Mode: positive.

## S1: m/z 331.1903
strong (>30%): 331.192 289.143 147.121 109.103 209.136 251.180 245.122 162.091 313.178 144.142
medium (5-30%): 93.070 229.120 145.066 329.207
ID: Ion C20H27O4+, likely [M+H]+ of C20H26O4; structure open. Much of the strong signal is not assigned to this ion. Retention 259 s.

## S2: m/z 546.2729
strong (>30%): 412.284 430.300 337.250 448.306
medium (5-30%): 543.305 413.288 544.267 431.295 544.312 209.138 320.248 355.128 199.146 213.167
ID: Ion C26H44NO9S+, likely [M+H]+ of C26H43NO9S; structure open. Likely class: Steroids and steroid derivatives. Confidence 0.82. Retention 258 s.
Candidates for C26H43NO9S [M+H]+, with the chance of each: 0.20 CC(CCC(=O)NCC(=O)O)C1CCC2C3C(O)CC4CC(OS(=O)(=O)O)CCC4(C)C3CC(O)C12C; 0.20 CC(CCC(=O)NCC(=O)O)C1CCC2C3C(OS(=O)(=O)O)CC4CC(O)CCC4(C)C3CC(O)C12C; 0.04 Cholane glycine derivative, CC(CCC(=O)NCC(=O)O)C1CCC2C3C(O)CC4CC(O)CCC4(C)C3CC(OS(=O)(=O)O)C12C; 0.56 other
Peak formulas, by exact mass: 209.138 C9H21O5+; 213.167 C13H25S+; 412.284 C23H40O6+•; 430.300 C23H44NO4S+ (C3O5 lost); 448.306 C26H42NO5+ (H2O4S lost)

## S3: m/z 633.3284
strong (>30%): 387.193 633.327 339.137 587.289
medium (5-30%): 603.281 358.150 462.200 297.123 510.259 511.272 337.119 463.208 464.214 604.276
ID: Losses from the precursor: C2H6O to 587.289. Formula: undetermined. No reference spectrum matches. Retention 259 s.

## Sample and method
Species: Mus musculus
Acquired on: maXis
Preparation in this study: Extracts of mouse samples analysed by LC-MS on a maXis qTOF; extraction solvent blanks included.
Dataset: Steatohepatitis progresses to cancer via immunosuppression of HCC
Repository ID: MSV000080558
